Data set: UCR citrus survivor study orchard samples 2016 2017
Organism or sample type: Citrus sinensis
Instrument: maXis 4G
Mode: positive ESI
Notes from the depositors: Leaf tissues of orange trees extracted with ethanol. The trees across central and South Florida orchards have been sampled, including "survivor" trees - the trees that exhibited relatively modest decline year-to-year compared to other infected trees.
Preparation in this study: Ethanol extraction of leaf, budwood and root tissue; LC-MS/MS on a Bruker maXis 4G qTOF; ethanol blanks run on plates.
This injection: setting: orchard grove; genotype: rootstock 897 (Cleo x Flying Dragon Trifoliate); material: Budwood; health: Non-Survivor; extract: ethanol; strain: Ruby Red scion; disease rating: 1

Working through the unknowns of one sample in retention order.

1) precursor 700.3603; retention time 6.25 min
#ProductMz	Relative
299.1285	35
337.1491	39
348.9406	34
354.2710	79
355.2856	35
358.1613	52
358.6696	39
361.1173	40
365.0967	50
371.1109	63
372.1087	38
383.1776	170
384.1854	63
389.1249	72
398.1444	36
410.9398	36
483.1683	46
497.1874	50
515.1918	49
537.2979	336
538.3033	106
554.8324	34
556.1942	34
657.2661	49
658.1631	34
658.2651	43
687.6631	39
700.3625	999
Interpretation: Unknown.

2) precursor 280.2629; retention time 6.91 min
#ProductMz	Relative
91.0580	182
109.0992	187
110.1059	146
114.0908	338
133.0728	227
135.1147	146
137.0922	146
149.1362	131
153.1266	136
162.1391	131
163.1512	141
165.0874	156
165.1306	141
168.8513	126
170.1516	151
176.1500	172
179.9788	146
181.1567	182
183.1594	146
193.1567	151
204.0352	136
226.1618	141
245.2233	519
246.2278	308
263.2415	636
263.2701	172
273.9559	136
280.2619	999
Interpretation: Assigned ions: 153.1266 C10H17O+, 114.0908 C6H12NO+. Tentative composition C18H34NO+. Some main peaks are unassigned, so the spectrum may be mixed.

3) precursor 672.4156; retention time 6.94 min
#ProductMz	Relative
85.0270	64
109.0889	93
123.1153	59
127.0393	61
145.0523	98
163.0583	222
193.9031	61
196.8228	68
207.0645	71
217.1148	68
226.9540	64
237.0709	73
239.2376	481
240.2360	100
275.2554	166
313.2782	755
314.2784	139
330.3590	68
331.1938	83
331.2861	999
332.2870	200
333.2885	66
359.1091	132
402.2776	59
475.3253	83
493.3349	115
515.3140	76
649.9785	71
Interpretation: Tentative composition C31H62NO14+. This scan alone may not settle the call.

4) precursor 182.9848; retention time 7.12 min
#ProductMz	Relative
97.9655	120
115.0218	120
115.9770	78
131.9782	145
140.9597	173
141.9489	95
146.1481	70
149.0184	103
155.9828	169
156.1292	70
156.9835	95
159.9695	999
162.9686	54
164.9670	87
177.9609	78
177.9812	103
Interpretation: Reads as inorganic or metal-containing ion.

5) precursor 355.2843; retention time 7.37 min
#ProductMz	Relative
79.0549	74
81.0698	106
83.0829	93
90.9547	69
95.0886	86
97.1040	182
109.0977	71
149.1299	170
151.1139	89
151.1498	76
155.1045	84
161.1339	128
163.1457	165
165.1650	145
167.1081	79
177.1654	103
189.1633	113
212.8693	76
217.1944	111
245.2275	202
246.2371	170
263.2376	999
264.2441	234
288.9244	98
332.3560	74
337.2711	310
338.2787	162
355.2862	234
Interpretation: Fragments: 263.2376 C18H31O+, 189.1633 C14H21+, 81.0698 C6H9+, 79.0549 C6H7+. Probably MG 18:2, C21H38O4, as [M+H]+.

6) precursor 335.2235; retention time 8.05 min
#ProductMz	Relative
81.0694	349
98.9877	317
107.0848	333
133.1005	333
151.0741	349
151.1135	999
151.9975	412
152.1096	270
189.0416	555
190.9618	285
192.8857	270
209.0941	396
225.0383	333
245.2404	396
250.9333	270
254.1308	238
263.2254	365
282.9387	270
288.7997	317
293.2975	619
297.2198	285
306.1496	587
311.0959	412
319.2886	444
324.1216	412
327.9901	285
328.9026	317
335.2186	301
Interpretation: Small ions: 133.1005 C10H13+, 81.0694 C6H9+.

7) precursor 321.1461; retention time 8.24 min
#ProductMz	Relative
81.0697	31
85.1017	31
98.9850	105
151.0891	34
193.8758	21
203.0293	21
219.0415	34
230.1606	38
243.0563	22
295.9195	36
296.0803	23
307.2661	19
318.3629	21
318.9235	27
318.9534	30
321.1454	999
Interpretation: Tentative composition C19H22NaO3+. Another ion of the same compound would help confirm this.

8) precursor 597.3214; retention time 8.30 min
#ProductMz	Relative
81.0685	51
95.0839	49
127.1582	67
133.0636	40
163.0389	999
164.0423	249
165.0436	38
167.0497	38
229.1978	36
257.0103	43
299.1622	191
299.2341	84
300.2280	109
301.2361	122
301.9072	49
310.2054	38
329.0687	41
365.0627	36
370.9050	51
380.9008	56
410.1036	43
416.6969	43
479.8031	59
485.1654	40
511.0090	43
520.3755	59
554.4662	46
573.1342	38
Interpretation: Assigned ions: 301.2361 C17H33O4+, 163.0389 C9H7O3+. Tentative composition C38H45O6+.

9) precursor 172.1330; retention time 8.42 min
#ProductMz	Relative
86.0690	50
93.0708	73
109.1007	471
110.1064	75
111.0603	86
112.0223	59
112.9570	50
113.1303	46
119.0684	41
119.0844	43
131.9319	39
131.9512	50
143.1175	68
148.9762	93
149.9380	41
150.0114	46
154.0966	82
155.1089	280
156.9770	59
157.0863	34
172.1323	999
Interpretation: The ion is C9H18NO2+.

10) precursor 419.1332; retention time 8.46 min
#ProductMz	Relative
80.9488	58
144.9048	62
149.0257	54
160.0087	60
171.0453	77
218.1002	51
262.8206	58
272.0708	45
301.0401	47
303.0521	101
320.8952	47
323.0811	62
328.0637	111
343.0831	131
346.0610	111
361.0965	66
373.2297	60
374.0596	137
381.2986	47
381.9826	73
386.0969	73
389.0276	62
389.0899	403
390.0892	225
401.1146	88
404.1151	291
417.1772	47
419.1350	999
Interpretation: Tentative composition C21H23O9+.

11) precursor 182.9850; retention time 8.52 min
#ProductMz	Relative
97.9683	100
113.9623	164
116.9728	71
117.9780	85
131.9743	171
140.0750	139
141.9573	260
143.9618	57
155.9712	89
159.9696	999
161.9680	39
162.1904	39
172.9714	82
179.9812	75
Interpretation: Reads as inorganic or metal-containing ion.

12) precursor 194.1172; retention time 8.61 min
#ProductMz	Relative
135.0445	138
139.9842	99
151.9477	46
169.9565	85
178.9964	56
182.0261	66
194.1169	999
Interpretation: Precursor loses C3H9N to 135.0445. Tentative composition C11H16NO2+.

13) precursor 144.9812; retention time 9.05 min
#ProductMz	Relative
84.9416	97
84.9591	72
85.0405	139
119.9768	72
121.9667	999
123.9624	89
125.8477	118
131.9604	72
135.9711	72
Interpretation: Reads as inorganic or metal-containing ion.

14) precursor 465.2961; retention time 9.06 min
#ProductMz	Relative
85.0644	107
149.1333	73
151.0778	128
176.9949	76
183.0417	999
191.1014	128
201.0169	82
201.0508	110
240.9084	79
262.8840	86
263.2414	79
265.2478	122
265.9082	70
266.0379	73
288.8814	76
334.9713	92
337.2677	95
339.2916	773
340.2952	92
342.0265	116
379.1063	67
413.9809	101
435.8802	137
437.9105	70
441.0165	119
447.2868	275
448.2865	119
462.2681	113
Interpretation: Tentative composition C23H46O7P+. This scan alone may not settle the call.

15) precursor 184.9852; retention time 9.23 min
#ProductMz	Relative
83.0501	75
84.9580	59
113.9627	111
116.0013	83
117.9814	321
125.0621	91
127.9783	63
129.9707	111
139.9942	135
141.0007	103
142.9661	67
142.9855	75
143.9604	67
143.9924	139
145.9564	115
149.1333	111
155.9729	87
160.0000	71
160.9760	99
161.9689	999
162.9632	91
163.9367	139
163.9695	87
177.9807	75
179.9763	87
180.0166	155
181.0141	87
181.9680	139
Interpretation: Reads as inorganic or metal-containing ion.

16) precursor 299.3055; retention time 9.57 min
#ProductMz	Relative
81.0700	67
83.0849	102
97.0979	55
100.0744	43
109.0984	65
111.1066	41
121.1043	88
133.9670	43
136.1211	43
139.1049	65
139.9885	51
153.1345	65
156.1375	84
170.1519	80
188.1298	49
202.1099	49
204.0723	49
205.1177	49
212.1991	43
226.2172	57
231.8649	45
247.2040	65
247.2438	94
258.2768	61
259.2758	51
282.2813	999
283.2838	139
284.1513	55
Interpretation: Fragment formulas: 226.2172 C14H28NO+, 156.1375 C9H18NO+, 83.0849 C6H11+, 81.0700 C6H9+. The ion is C18H39N2O+.

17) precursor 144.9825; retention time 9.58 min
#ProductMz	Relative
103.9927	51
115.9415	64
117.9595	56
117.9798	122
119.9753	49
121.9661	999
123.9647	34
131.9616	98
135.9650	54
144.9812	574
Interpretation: Reads as inorganic or metal-containing ion.

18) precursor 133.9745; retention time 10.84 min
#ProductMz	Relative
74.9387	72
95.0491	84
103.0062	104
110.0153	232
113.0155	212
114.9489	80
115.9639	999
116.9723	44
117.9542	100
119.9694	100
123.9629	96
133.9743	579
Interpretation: Reads as inorganic or metal-containing ion.

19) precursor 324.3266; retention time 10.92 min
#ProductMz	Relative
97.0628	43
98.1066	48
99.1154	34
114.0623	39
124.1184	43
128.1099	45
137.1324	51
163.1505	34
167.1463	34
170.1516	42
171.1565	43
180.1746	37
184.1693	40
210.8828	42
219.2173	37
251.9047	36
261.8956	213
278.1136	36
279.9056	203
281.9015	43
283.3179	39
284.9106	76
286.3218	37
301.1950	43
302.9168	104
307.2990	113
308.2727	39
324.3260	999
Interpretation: Precursor loses NH3 to 307.2990. Small ions: 137.1324 C10H17+.
